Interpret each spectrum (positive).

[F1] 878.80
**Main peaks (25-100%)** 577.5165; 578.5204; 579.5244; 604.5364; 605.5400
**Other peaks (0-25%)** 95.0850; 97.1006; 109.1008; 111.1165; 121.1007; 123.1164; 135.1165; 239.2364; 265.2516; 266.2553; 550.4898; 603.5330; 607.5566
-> Fragments with one fitting formula: 135.1165 C10H15+, 123.1164 C9H15+, 121.1007 C9H13+, 111.1165 C8H15+, 109.1008 C8H13+, 97.1006 C7H13+, 95.0850 C7H11+. Formula: undetermined. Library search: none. It comes off at 4327 s.

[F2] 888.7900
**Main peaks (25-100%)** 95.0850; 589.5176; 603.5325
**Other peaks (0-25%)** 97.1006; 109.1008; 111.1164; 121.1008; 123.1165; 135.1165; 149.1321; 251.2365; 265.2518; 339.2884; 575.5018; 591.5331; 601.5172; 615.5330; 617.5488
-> Fragments with one fitting formula: 149.1321 C11H17+, 135.1165 C10H15+, 123.1165 C9H15+, 121.1008 C9H13+, 111.1164 C8H15+, 109.1008 C8H13+, 97.1006 C7H13+, 95.0850 C7H11+. Formula: undetermined. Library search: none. It comes off at 4310 s.

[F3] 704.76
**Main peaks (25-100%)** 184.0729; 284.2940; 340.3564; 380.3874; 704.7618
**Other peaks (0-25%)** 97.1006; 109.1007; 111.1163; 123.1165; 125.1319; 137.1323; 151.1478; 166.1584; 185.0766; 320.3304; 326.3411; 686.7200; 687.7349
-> Fragments with one fitting formula: 166.1584 C11H20N+, 151.1478 C11H19+, 137.1323 C10H17+, 125.1319 C9H17+, 123.1165 C9H15+, 111.1163 C8H15+, 109.1007 C8H13+, 97.1006 C7H13+. Formula: undetermined. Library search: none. It comes off at 4356 s.

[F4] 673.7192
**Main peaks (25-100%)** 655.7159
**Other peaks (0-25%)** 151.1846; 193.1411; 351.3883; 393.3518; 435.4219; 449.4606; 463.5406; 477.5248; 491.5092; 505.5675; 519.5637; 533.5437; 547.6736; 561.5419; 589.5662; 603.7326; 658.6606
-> Likely inorganic or metal-containing ion. It comes off at 4339 s.

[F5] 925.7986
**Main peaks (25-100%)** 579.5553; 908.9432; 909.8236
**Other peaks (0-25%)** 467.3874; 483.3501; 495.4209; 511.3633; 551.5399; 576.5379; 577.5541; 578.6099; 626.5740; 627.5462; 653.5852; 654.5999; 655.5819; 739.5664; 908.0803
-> Ion formula probably C59H106NO6+. The selected precursor is its M+1 isotope peak. It comes off at 4273 s.

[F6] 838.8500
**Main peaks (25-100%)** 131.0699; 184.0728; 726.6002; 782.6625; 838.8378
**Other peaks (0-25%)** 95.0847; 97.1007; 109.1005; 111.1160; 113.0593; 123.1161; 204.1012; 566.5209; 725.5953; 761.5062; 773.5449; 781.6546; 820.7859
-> Fragments with one fitting formula: 131.0699 C6H11O3+, 123.1161 C9H15+, 113.0593 C6H9O2+, 111.1160 C8H15+, 109.1005 C8H13+, 97.1007 C7H13+, 95.0847 C7H11+. Formula: undetermined. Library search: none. It comes off at 4267 s.

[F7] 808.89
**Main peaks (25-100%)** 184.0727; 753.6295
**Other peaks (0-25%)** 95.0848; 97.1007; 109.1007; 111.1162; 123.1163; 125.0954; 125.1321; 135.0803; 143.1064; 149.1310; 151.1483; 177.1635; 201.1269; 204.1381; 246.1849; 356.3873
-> Fragments with one fitting formula: 151.1483 C11H19+, 143.1064 C8H15O2+, 135.0803 C9H11O+, 125.1321 C9H17+, 125.0954 C8H13O+, 123.1163 C9H15+, 111.1162 C8H15+, 109.1007 C8H13+, 97.1007 C7H13+, 95.0848 C7H11+. Formula: undetermined. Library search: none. It comes off at 4354 s.

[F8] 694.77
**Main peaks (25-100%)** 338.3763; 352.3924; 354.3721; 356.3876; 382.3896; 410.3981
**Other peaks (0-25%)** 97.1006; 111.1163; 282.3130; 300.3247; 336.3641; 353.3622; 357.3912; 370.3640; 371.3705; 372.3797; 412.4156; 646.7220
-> Fragments with one fitting formula: 111.1163 C8H15+, 97.1006 C7H13+. Formula: undetermined. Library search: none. It comes off at 4340 s.

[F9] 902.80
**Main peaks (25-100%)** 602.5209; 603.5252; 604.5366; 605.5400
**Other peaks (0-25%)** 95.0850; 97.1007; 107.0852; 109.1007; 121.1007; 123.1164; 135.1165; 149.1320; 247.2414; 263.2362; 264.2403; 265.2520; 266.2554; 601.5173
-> Fragments with one fitting formula: 149.1320 C11H17+, 135.1165 C10H15+, 123.1164 C9H15+, 121.1007 C9H13+, 109.1007 C8H13+, 107.0852 C8H11+, 97.1007 C7H13+, 95.0850 C7H11+. Formula: undetermined. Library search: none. It comes off at 4295 s.

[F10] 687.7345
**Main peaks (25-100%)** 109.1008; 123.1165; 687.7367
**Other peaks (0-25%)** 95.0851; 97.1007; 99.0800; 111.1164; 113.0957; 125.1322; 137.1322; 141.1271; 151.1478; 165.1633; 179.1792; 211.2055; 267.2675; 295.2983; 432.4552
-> Fragments with one fitting formula: 165.1633 C12H21+, 151.1478 C11H19+, 141.1271 C9H17O+, 137.1322 C10H17+, 125.1322 C9H17+, 123.1165 C9H15+, 113.0957 C7H13O+, 111.1164 C8H15+, 109.1008 C8H13+, 99.0800 C6H11O+, 97.1007 C7H13+, 95.0851 C7H11+. Formula: undetermined. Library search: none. It comes off at 4354 s.

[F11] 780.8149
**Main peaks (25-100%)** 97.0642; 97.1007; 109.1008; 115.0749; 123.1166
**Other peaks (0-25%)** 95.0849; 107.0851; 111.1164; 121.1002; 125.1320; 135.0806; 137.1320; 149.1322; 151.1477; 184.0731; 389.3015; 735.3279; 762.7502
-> Fragments with one fitting formula: 151.1477 C11H19+, 149.1322 C11H17+, 137.1320 C10H17+, 125.1320 C9H17+, 123.1166 C9H15+, 121.1002 C9H13+, 115.0749 C6H11O2+, 111.1164 C8H15+, 109.1008 C8H13+, 107.0851 C8H11+, 97.1007 C7H13+, 97.0642 C6H9O+, 95.0849 C7H11+. Formula: undetermined. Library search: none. It comes off at 4271 s.

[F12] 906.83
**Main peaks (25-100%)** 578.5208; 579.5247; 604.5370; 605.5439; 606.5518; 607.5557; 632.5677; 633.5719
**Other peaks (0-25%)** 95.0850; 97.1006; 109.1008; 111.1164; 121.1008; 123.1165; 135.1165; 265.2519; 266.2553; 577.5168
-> Fragments with one fitting formula: 135.1165 C10H15+, 123.1165 C9H15+, 121.1008 C9H13+, 111.1164 C8H15+, 109.1008 C8H13+, 97.1006 C7H13+, 95.0850 C7H11+. Formula: undetermined. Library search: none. It comes off at 4364 s.

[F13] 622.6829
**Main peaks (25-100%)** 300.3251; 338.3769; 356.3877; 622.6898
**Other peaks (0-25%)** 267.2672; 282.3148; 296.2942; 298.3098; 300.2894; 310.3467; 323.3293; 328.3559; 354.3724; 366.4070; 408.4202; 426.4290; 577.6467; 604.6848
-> Formula: undetermined. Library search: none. It comes off at 4277 s.

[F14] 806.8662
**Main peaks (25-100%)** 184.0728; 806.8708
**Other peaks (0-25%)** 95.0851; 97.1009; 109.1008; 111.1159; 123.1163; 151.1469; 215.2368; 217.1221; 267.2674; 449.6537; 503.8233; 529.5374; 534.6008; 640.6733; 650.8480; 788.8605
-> Fragments with one fitting formula: 123.1163 C9H15+, 111.1159 C8H15+, 109.1008 C8H13+, 97.1009 C7H13+, 95.0851 C7H11+. Formula: undetermined. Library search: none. It comes off at 4346 s.

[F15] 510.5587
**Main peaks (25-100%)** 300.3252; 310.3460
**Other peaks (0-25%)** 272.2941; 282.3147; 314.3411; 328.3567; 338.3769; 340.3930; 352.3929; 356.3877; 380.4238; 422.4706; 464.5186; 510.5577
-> Formula: undetermined. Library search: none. It comes off at 4359 s.

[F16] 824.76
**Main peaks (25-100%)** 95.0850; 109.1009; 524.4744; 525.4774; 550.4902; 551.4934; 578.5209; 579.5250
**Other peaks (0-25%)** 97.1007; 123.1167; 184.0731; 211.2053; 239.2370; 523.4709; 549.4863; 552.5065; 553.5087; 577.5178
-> Ion formula probably C51H100NO6+. The selected precursor is its M+2 isotope peak. It comes off at 4282 s.

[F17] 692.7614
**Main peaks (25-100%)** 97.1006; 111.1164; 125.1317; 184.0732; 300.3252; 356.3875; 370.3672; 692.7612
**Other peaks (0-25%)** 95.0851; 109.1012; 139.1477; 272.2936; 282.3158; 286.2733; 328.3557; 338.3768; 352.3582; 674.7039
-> Likely inorganic or metal-containing ion. This scan alone may not settle the call. It comes off at 4315 s.

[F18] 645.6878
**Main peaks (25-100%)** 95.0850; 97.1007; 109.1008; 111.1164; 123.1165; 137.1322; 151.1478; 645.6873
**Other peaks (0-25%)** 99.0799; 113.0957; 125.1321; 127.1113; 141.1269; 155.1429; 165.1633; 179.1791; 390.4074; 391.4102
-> Fragments with one fitting formula: 165.1633 C12H21+, 155.1429 C10H19O+, 151.1478 C11H19+, 141.1269 C9H17O+, 137.1322 C10H17+, 127.1113 C8H15O+, 125.1321 C9H17+, 123.1165 C9H15+, 113.0957 C7H13O+, 111.1164 C8H15+, 109.1008 C8H13+, 99.0799 C6H11O+, 97.1007 C7H13+, 95.0850 C7H11+. Formula: undetermined. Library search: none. It comes off at 4292 s.

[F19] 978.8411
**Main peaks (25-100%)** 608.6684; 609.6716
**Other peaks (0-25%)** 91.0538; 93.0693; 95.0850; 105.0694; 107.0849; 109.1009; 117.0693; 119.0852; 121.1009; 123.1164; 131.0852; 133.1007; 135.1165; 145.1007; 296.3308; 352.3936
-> Fragments with one fitting formula: 145.1007 C11H13+, 135.1165 C10H15+, 133.1007 C10H13+, 131.0852 C10H11+, 123.1164 C9H15+, 121.1009 C9H13+, 119.0852 C9H11+, 117.0693 C9H9+, 109.1009 C8H13+, 107.0849 C8H11+, 105.0694 C8H9+, 95.0850 C7H11+, 93.0693 C7H9+, 91.0538 C7H7+. Formula: undetermined. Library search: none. It comes off at 4334 s.

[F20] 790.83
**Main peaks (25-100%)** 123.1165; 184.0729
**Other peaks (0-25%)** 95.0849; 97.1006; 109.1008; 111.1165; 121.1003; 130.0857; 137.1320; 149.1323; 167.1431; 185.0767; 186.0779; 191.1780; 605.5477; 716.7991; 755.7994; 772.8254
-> Fragments with one fitting formula: 167.1431 C11H19O+, 149.1323 C11H17+, 137.1320 C10H17+, 130.0857 C6H12NO2+, 123.1165 C9H15+, 121.1003 C9H13+, 111.1165 C8H15+, 109.1008 C8H13+, 97.1006 C7H13+, 95.0849 C7H11+. Formula: undetermined. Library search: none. It comes off at 4335 s.

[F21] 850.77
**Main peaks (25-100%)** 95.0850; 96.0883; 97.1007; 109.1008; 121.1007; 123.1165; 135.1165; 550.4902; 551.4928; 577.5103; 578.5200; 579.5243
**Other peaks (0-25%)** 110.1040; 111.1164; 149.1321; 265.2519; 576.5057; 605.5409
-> Fragments with one fitting formula: 149.1321 C11H17+, 135.1165 C10H15+, 123.1165 C9H15+, 121.1007 C9H13+, 111.1164 C8H15+, 109.1008 C8H13+, 97.1007 C7H13+, 95.0850 C7H11+. Formula: undetermined. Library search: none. It comes off at 4282 s.

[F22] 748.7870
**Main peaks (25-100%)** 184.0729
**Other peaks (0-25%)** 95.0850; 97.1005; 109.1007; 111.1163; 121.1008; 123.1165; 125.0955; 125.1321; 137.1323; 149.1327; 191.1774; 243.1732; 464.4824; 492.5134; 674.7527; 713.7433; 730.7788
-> Fragments with one fitting formula: 137.1323 C10H17+, 123.1165 C9H15+, 121.1008 C9H13+, 109.1007 C8H13+, 97.1005 C7H13+, 95.0850 C7H11+. Formula: undetermined. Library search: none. It comes off at 4283 s.

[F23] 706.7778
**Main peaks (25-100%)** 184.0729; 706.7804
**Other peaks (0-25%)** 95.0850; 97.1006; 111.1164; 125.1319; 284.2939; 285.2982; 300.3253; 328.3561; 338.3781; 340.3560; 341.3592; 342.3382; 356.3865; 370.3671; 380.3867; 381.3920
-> Fragments with one fitting formula: 125.1319 C9H17+, 111.1164 C8H15+, 97.1006 C7H13+, 95.0850 C7H11+. Formula: undetermined. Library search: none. It comes off at 4353 s.

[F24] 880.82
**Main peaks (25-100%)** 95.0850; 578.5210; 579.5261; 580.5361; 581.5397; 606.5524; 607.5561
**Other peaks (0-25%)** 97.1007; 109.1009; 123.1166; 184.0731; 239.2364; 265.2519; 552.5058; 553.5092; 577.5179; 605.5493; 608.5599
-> Fragments with one fitting formula: 123.1166 C9H15+, 109.1009 C8H13+, 97.1007 C7H13+, 95.0850 C7H11+. Formula: undetermined. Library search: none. It comes off at 4366 s.

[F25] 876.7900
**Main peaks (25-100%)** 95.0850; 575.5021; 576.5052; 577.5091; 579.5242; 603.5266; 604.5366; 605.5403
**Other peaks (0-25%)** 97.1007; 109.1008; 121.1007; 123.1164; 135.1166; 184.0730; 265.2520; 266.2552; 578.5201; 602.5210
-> Fragments with one fitting formula: 135.1166 C10H15+, 123.1164 C9H15+, 121.1007 C9H13+, 109.1008 C8H13+, 97.1007 C7H13+, 95.0850 C7H11+. Formula: undetermined. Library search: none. It comes off at 4285 s.

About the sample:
Sample origin: Homo sapiens
Instrument: LTQ Orbitrap Velos
Study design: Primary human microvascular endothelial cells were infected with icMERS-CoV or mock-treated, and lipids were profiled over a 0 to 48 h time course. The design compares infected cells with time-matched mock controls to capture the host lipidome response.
Time: 0 h
Treatment: icMERS-CoV infection
Extract: MPLEx chloroform phase (lipids)
Material: primary human microvascular endothelial cells
Method: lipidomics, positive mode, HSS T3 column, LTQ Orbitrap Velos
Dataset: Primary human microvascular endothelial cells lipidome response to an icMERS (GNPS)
Keywords: omics, lipidomics, MERS-CoV
